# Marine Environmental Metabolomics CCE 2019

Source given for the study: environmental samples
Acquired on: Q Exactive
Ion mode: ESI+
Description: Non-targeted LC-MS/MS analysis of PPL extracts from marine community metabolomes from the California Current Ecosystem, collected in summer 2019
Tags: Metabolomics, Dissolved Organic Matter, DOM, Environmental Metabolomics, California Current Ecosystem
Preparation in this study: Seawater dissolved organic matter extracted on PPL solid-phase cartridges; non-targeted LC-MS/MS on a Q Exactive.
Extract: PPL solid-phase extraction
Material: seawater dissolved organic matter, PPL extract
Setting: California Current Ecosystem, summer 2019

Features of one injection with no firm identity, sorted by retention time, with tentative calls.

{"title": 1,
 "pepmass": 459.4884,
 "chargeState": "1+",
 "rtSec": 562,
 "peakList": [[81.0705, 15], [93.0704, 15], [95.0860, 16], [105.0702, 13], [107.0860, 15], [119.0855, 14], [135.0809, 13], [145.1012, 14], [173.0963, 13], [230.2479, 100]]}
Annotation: Tentative composition C28H63N2O2+. This scan alone may not settle the call. Estimated probability 0.76.
Annotated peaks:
  81.0705 C6H9+
  93.0704 C7H9+
  95.0860 C7H11+
  107.0860 C8H11+
  230.2479 C14H32NO+

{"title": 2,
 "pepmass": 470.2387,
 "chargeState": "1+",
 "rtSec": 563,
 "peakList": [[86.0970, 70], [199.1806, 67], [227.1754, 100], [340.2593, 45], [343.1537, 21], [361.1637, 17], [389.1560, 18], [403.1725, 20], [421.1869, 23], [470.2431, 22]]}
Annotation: Tentative composition C23H36NO9+. Estimated probability 0.79.
Annotated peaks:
  343.1537 C20H23O5+
  421.1869 C22H29O8+
  470.2431 C23H36NO9+ precursor

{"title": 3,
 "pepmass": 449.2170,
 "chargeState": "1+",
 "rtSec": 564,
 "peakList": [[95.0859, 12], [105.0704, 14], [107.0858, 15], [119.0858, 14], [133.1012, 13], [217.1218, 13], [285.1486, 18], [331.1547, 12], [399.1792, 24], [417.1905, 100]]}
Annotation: C24H33O8+; most likely C24H32O8 as [M+H]+. No structure assigned. Estimated probability 0.85.
Annotated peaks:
  95.0859 C7H11+
  105.0704 C8H9+
  107.0858 C8H11+
  119.0858 C9H11+
  133.1012 C10H13+
  217.1218 C14H17O2+
  285.1486 C18H21O3+
  331.1547 C19H23O5+
  417.1905 C23H29O7+

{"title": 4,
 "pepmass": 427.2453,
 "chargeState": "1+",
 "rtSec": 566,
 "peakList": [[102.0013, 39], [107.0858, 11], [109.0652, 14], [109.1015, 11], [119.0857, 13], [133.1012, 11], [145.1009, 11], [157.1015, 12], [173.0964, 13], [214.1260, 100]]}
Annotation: Possibly a dimer of the ion at 214.1260. Low-mass fragments fit 157.1015 C12H13+, 145.1009 C11H13+, 133.1012 C10H13+, 119.0857 C9H11+, 109.1015 C8H13+, 109.0652 C7H9O+, 107.0858 C8H11+. Formula candidates: C22H39N2O2S2+ (score 0.16, explains 100%).

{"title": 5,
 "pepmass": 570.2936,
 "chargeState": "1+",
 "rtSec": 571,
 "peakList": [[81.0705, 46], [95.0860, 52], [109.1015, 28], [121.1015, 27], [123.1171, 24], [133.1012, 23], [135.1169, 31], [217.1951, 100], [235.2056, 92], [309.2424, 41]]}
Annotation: C25H48NO11S+; most likely C25H44O11S as [M+NH4]+. No structure assigned. Estimated probability 0.87.
Annotated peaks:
  81.0705 C6H9+
  95.0860 C7H11+
  109.1015 C8H13+
  121.1015 C9H13+
  123.1171 C9H15+
  133.1012 C10H13+
  135.1169 C10H15+
  217.1951 C16H25+
  235.2056 C16H27O+
  309.2424 C19H33O3+

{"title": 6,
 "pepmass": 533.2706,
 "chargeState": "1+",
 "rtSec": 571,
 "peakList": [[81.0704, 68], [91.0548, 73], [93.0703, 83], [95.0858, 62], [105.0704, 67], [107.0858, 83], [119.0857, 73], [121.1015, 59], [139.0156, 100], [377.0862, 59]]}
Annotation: Tentative composition C27H42NaO9+. This spectrum alone may not be enough to confirm it. Estimated probability 0.51.
Annotated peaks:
  81.0704 C6H9+
  91.0548 C7H7+
  93.0703 C7H9+
  95.0858 C7H11+
  105.0704 C8H9+
  107.0858 C8H11+
  119.0857 C9H11+
  121.1015 C9H13+
  377.0862 C16H18NaO9+

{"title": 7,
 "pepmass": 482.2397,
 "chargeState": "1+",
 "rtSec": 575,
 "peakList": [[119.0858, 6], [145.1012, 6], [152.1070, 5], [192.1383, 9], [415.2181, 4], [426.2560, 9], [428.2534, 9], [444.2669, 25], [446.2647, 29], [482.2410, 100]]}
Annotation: Tentative composition C24H36NO9+. This scan alone may not settle the call.

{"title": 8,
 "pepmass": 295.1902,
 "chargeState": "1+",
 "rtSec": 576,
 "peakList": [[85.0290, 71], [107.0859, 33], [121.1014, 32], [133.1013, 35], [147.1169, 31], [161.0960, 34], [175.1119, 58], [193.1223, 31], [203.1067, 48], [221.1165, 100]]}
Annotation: The ion is C17H27O4+. This scan alone may not settle the call. Estimated probability 0.95.
Annotated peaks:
  85.0290 C4H5O2+
  107.0859 C8H11+
  121.1014 C9H13+
  133.1013 C10H13+
  147.1169 C11H15+
  161.0960 C11H13O+
  175.1119 C12H15O+
  193.1223 C12H17O2+

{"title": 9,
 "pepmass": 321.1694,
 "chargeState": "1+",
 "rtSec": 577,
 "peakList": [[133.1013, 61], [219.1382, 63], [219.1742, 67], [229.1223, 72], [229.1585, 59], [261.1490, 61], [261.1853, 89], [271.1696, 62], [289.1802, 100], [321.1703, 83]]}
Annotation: C18H25O5+; most likely C18H24O5 as [M+H]+. No structure assigned. Estimated probability 0.70.
Annotated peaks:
  133.1013 C10H13+
  219.1382 C14H19O2+
  219.1742 C15H23O+
  229.1223 C15H17O2+
  229.1585 C16H21O+
  261.1490 C16H21O3+
  321.1703 C18H25O5+ precursor

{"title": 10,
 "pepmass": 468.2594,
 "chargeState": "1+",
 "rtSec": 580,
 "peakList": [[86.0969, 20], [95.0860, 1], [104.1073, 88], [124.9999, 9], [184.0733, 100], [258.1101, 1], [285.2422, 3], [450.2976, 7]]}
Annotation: Low-mass fragments fit 104.1073 C5H14NO+, 86.0969 C5H12N+. Possible markers: 104.1073 (choline). Formula candidates: C24H38NO8+ (score 0.68, explains 83%).

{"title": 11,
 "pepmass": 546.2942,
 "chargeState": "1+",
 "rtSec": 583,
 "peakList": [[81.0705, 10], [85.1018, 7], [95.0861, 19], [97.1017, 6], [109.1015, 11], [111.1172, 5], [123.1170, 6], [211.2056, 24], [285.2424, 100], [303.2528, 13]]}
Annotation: Tentatively the lipid SQMG 14:0 (C23H44O11S, [M+NH4]+). Estimated probability 0.66.
Annotated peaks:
  81.0705 C6H9+
  85.1018 C6H13+
  95.0861 C7H11+
  97.1017 C7H13+
  109.1015 C8H13+
  111.1172 C8H15+
  123.1170 C9H15+
  211.2056 C14H27O+
  285.2424 C17H33O3+
  303.2528 C17H35O4+

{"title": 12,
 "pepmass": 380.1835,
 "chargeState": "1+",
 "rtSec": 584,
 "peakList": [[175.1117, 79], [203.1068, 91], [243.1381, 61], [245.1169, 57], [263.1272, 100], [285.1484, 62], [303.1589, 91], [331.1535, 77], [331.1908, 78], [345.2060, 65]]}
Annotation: Likely calcium adduct ion: CaC17H33O5Na+. Estimated probability 0.56.

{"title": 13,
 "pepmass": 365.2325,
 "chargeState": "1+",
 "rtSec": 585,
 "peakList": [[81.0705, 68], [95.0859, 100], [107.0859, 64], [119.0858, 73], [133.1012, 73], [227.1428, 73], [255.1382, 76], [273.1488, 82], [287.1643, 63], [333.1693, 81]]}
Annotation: C21H33O5+; most likely C21H32O5 as [M+H]+. No structure assigned. Estimated probability 0.79.
Annotated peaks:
  81.0705 C6H9+
  95.0859 C7H11+
  107.0859 C8H11+
  119.0858 C9H11+
  133.1012 C10H13+
  287.1643 C18H23O3+

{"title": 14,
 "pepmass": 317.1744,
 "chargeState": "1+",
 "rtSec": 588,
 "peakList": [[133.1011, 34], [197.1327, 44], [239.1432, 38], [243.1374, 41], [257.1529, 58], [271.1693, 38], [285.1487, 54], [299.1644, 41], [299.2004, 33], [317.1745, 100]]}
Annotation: The ion is C19H25O4+. Estimated probability 0.98.
Annotated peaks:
  133.1011 C10H13+
  197.1327 C15H17+
  239.1432 C17H19O+
  271.1693 C18H23O2+
  285.1487 C18H21O3+
  299.1644 C19H23O3+
  317.1745 C19H25O4+ precursor

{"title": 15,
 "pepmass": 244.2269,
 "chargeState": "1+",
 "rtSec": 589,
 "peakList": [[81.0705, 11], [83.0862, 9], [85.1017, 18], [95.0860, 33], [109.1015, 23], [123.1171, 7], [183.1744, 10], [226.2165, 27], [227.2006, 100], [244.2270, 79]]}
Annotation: [M+H]+ of C14H29NO2; a weak lead is N-lauroylethanolamine, CCCCCCCCCCCC(=O)NCCO or something close to it. Estimated probability 0.52.
Annotated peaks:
  81.0705 C6H9+
  83.0862 C6H11+
  85.1017 C6H13+
  95.0860 C7H11+
  109.1015 C8H13+
  123.1171 C9H15+
  183.1744 C12H23O+
  226.2165 C14H28NO+
  227.2006 C14H27O2+
  244.2270 C14H30NO2+ precursor
Ranked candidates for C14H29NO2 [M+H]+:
  0.52 N-lauroylethanolamine, CCCCCCCCCCCC(=O)NCCO
  0.11 N-(3-hydroxypropyl)undecanamide, CCCCCCCCCCC(=O)NCCCO
  0.05 2-aminoethyl dodecanoate, CCCCCCCCCCCC(=O)OCCN
  0.32 none of these

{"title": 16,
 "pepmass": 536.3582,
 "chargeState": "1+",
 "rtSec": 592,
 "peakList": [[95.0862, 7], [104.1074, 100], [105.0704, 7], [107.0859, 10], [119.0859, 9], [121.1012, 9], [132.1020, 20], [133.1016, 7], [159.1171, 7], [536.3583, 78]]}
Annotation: Likely LDGCC 20:5, CCC=CCC=CCC=CCC=CCC=CCCCC(=O)OCC(O)COC(OCC[N+](C)(C)C)C(=O)[O-] or a close isomer (C30H49NO7, [M+H]+). Estimated probability 0.74.
Annotated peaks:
  95.0862 C7H11+
  104.1074 C5H14NO+
  105.0704 C8H9+
  107.0859 C8H11+
  119.0859 C9H11+
  121.1012 C9H13+
  132.1020 C6H14NO2+
  133.1016 C10H13+
  159.1171 C12H15+
  536.3583 C30H50NO7+ precursor
Ranked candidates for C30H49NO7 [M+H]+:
  0.23 LDGCC 20:5, CCC=CCC=CCC=CCC=CCC=CCCCC(=O)OCC(O)COC(OCC[N+](C)(C)C)C(=O)[O-]
  0.77 none of these

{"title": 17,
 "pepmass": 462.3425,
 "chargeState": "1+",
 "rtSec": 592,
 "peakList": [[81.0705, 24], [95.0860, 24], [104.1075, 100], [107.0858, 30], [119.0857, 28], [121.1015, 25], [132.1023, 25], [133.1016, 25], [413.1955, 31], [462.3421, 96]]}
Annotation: Likely LDGCC 14:0, CCCCCCCCCCCCCC(=O)OCC(O)COC(OCC[N+](C)(C)C)C(=O)[O-] or a close isomer (C24H47NO7, [M+H]+). This scan alone may not settle the call. Estimated probability 0.77.
Annotated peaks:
  81.0705 C6H9+
  95.0860 C7H11+
  104.1075 C5H14NO+
  107.0858 C8H11+
  119.0857 C9H11+
  121.1015 C9H13+
  132.1023 C6H14NO2+
  133.1016 C10H13+
  462.3421 C24H48NO7+ precursor
Ranked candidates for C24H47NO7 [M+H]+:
  0.27 LDGCC 14:0, CCCCCCCCCCCCCC(=O)OCC(O)COC(OCC[N+](C)(C)C)C(=O)[O-]
  0.73 none of these

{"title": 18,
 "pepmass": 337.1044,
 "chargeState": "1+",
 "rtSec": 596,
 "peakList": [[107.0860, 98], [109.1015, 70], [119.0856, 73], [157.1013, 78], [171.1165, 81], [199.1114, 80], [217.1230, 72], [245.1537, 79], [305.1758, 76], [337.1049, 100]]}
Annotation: C18H18NaO5+; most likely C18H18O5 as [M+Na]+. No structure assigned. Another ion of the same compound would help confirm this. Estimated probability 0.80.
Annotated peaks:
  107.0860 C8H11+
  109.1015 C8H13+
  119.0856 C9H11+
  157.1013 C12H13+
  171.1165 C13H15+
  199.1114 C14H15O+
  217.1230 C14H17O2+
  337.1049 C18H18NaO5+ precursor

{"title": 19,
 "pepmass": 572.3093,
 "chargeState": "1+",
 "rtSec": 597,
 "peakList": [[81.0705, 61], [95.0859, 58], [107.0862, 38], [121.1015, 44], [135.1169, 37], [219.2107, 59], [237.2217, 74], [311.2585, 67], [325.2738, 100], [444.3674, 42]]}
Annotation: Tentative composition C25H50NO11S+. Estimated probability 0.67.
Annotated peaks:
  81.0705 C6H9+
  95.0859 C7H11+
  107.0862 C8H11+
  121.1015 C9H13+
  135.1169 C10H15+
  219.2107 C16H27+
  237.2217 C16H29O+
  311.2585 C19H35O3+
  325.2738 C20H37O3+

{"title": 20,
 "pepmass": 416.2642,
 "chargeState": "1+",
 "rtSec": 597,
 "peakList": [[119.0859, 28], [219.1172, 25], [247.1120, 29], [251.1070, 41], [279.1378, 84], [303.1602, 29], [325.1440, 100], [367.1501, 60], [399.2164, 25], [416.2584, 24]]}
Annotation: Tentative composition C21H38NO7+. This scan alone may not settle the call. Much of the strong signal is not assigned to this ion.

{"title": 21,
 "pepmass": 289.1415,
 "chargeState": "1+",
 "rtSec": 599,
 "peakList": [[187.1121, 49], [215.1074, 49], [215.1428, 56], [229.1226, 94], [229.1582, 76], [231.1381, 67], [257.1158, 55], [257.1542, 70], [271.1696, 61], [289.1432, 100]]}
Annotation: C15H22NaO4+; most likely C15H22O4 as [M+Na]+. No structure assigned. This scan alone may not settle the call. Estimated probability 0.88.
Annotated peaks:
  187.1121 C13H15O+
  215.1074 C14H15O2+
  215.1428 C15H19O+
  229.1226 C15H17O2+
  231.1381 C15H19O2+
  257.1158 C14H18NaO3+
  289.1432 C15H22NaO4+ precursor

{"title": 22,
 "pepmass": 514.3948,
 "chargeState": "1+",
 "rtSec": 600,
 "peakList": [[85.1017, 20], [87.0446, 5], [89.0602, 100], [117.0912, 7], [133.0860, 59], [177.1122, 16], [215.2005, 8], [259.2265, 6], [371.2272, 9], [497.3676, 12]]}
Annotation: Tentatively CCCCCCCCCOCCOCCOCCOCCOCCOCCOCCOCCO (C25H52O9, [M+NH4]+). Estimated probability 0.64.
Annotated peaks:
  85.1017 C6H13+
  87.0446 C4H7O2+
  89.0602 C4H9O2+
  117.0912 C6H13O2+
  133.0860 C6H13O3+
  177.1122 C8H17O4+
  215.2005 C13H27O2+
  259.2265 C15H31O3+
  371.2272 C16H35O9+
  497.3676 C25H53O9+
Ranked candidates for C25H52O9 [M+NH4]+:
  0.64 CCCCCCCCCOCCOCCOCCOCCOCCOCCOCCOCCO
  0.36 none of these

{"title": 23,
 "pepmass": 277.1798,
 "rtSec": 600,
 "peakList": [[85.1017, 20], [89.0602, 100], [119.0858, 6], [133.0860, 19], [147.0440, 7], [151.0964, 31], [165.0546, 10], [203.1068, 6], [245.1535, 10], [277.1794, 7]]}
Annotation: C17H25O3+; most likely C17H24O3 as [M+H]+. No structure assigned. Estimated probability 0.78.
Annotated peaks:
  85.1017 C6H13+
  119.0858 C9H11+
  147.0440 C9H7O2+
  165.0546 C9H9O3+
  203.1068 C13H15O2+
  245.1535 C16H21O2+
  277.1794 C17H25O3+ precursor

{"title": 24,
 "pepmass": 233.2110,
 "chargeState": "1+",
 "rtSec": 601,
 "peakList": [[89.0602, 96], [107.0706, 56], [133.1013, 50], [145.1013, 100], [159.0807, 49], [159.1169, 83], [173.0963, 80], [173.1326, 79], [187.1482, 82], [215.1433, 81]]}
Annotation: Tentative composition C13H29O3+. Much of the strong signal is not assigned to this ion.

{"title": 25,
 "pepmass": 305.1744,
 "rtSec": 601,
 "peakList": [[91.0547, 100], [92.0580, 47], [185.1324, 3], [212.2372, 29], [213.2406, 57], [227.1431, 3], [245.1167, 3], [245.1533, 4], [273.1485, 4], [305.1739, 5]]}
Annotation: Tentative composition C18H25O4+.

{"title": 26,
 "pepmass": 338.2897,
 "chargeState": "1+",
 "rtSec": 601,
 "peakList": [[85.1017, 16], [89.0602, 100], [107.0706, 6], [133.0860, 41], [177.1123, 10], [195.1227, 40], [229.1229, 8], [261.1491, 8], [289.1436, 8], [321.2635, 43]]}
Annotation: [M+NH4]+ of C17H36O5; a weak lead is 2-[2-[2-(2-nonoxyethoxy)ethoxy]ethoxy]ethanol, CCCCCCCCCOCCOCCOCCOCCO or something close to it. Class: Organooxygen compounds. Estimated probability 0.51.
Annotated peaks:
  85.1017 C6H13+
  107.0706 C4H11O3+
  195.1227 C8H19O5+
  321.2635 C17H37O5+
Ranked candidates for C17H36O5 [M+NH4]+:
  0.34 2-[2-[2-(2-nonoxyethoxy)ethoxy]ethoxy]ethanol, CCCCCCCCCOCCOCCOCCOCCO
  0.66 none of these

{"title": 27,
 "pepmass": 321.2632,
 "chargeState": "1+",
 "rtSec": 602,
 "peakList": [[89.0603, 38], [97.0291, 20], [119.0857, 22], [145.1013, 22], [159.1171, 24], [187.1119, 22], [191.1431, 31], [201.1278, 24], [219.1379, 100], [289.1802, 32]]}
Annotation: The ion is C17H37O5+. This scan alone may not settle the call.

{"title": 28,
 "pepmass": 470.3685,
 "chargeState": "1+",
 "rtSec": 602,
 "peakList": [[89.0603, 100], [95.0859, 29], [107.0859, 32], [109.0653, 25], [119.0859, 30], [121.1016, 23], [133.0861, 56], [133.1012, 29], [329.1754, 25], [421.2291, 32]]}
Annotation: C23H52NO8+; most likely C23H48O8 as [M+NH4]+. No structure assigned. This scan alone may not settle the call. Estimated probability 0.90.
Annotated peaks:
  89.0603 C4H9O2+
  95.0859 C7H11+
  107.0859 C8H11+
  109.0653 C7H9O+
  119.0859 C9H11+
  121.1016 C9H13+
  133.0861 C6H13O3+
  133.1012 C10H13+
Ranked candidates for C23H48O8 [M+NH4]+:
  0.20 CCCCCCCCCOCCOCCOCCOCCOCCOCCOCCO
  0.80 none of these

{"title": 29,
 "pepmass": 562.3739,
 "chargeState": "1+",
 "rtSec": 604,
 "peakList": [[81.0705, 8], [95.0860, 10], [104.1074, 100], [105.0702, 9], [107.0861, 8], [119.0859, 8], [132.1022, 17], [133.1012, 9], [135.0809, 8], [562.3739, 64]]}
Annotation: Tentative composition C32H52NO7+. Estimated probability 0.83.
Annotated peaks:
  81.0705 C6H9+
  95.0860 C7H11+
  104.1074 C5H14NO+
  105.0702 C8H9+
  107.0861 C8H11+
  119.0859 C9H11+
  132.1022 C6H14NO2+
  133.1012 C10H13+
  135.0809 C9H11O+
  562.3739 C32H52NO7+ precursor

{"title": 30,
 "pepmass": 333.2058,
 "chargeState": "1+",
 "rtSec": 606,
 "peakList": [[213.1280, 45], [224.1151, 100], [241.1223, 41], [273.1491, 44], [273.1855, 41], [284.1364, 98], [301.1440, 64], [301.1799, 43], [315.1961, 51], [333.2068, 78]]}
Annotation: The ion is C20H29O4+. Estimated probability 1.00.
Annotated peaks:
  213.1280 C15H17O+
  273.1491 C17H21O3+
  273.1855 C18H25O2+
  301.1799 C19H25O3+
  315.1961 C20H27O3+
  333.2068 C20H29O4+ precursor

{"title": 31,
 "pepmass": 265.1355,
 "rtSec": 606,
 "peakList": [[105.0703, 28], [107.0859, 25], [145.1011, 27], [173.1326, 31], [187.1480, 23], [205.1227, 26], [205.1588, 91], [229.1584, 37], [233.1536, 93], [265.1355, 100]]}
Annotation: Losses from the precursor: HCl to 229.1584. Low-mass fragments fit 173.1326 C13H17+, 145.1011 C11H13+, 107.0859 C8H11+, 105.0703 C8H9+.

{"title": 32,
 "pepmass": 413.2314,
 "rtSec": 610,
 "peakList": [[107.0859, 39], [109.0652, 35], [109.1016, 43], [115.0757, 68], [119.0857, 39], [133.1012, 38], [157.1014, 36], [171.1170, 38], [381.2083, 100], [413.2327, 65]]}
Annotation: Tentative composition C25H33O5+. Another ion of the same compound would help confirm this. Estimated probability 0.86.
Annotated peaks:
  107.0859 C8H11+
  109.0652 C7H9O+
  109.1016 C8H13+
  115.0757 C6H11O2+
  119.0857 C9H11+
  133.1012 C10H13+
  157.1014 C12H13+
  171.1170 C13H15+
  413.2327 C25H33O5+ precursor

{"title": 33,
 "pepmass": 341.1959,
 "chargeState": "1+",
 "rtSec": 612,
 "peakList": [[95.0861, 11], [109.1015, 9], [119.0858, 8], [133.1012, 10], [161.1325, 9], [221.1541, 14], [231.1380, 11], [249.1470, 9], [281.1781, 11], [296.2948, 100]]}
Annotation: Tentative composition C18H29O6+.

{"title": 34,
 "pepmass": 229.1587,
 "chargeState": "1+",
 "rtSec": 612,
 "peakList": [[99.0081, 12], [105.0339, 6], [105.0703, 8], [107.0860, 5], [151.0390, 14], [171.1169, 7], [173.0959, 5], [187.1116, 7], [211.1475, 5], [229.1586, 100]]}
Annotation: The ion is C16H21O+. Estimated probability 1.00.
Annotated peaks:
  105.0339 C7H5O+
  105.0703 C8H9+
  107.0860 C8H11+
  171.1169 C13H15+
  187.1116 C13H15O+
  229.1586 C16H21O+ precursor
